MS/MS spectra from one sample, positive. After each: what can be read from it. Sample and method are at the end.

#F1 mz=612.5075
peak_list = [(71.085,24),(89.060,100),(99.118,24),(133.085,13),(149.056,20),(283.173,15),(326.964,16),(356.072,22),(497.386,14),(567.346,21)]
Likely CCCCCCCCCCCCCCCCOCCOCCOCCOCCOCCOCCOCCOCCO or a close isomer (C32H66O9, [M+NH4]+). Estimated probability 0.72. Retention 4.5 min.
Peaks: m/z 71.085 C5H11+; m/z 99.118 C7H15+
Ranked candidates for C32H66O9 [M+NH4]+: CCCCCCCCCCCCCCCCOCCOCCOCCOCCOCCOCCOCCOCCO: 72%; something else: 28%

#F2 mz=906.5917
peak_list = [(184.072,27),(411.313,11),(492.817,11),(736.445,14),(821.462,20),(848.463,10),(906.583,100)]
Tentative composition C50H85NO11P+. Retention 4.6 min.

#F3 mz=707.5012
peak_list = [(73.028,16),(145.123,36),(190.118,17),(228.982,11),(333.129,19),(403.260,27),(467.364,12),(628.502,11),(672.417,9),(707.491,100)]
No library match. No confident formula. Small ions: 145.123 C8H17O2+, 73.028 C3H5O2+. Retention 4.9 min.

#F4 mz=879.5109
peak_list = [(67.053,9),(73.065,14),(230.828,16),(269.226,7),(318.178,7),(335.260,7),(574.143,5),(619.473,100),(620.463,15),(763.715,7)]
Likely the lipid PI 38:8 (C47H75O13P, [M+H]+). Estimated probability 0.74. Retention 4.9 min.
Peaks: m/z 73.065 C4H9O+; m/z 269.226 C20H29+; m/z 620.463 C37H64O7+•

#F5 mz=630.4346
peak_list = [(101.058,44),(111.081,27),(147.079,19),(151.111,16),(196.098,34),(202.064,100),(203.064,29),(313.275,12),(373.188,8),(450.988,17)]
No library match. No confident formula. Small ions: 111.081 C7H11O+. Retention 5.2 min.

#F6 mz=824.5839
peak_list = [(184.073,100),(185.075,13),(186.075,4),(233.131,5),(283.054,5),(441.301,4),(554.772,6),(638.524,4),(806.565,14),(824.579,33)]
Likely formula C46H82NO9P ([M+H]+, ion C46H83NO9P+). Likely class: Glycerophospholipids. Estimated probability 0.90. Retention 5.2 min.
Peaks: m/z 184.073 C5H15NO4P+; m/z 441.301 C28H41O4+; m/z 806.565 C46H81NO8P+ loss of H2O; m/z 824.579 precursor

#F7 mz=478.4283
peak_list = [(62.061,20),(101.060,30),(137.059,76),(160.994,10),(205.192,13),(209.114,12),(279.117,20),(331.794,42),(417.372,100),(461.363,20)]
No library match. No confident formula. Small ions: 101.060 C5H9O2+, 62.061 C2H8NO+. Retention 5.3 min.

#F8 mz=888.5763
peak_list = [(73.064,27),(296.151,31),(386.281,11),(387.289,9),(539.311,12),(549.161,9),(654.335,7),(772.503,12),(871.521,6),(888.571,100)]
Tentative composition C50H81NO10P+. What was isolated is the M+2 isotope of that ion. Estimated probability 0.72. Retention 5.3 min.

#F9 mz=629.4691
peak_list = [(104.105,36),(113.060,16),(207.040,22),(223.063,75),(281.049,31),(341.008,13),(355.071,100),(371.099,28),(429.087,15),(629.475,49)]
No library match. No confident formula. Small ions: 113.060 C6H9O2+. Retention 5.3 min.

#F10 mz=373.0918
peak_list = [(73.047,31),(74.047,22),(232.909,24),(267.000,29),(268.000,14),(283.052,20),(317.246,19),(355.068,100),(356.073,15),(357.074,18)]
Reads as siloxane background ion. Estimated probability 0.95. Retention 5.4 min.

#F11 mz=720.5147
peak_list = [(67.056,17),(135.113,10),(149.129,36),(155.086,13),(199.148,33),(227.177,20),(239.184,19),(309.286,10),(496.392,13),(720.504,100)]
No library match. No confident formula. Small ions: 155.086 C12H11+. Retention 5.4 min.

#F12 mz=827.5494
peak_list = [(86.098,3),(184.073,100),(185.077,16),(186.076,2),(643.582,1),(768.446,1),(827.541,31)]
Likely the lipid PC 40:10 (C48H76NO8P, [M+H]+). What was isolated is the M+1 isotope of that ion. Estimated probability 0.89. Retention 5.5 min.

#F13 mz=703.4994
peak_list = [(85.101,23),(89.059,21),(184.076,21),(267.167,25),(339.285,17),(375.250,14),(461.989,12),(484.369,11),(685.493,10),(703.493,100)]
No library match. No confident formula. Small ions: 89.059 C4H9O2+, 85.101 C6H13+. Commonly read as 89.059 (polyethylene glycol unit), though other structures fit. Retention 5.6 min.

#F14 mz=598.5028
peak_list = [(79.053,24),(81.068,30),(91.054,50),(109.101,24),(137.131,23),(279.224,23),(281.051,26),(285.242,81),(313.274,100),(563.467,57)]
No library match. No confident formula. Small ions: 109.101 C8H13+, 91.054 C7H7+. Commonly read as 91.054 (benzyl or tropylium), though other structures fit. Retention 5.6 min.

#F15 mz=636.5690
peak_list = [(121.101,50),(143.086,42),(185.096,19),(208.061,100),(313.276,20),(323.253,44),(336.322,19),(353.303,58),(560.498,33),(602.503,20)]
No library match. No confident formula. Small ions: 143.086 C11H11+, 121.101 C9H13+. Retention 5.6 min.

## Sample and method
Mass spectrometer: 6560 Q-TOF LC/MS
Preparation in this study: Lipid extraction of zebrafish liver; LC-MS/MS on an Agilent 6560 ion mobility Q-TOF, MS2 acquisition of pooled QC samples.
Study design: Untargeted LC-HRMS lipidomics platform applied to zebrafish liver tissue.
Run type: pooled QC
Study: Lipidomics of zebrafish liver tissues
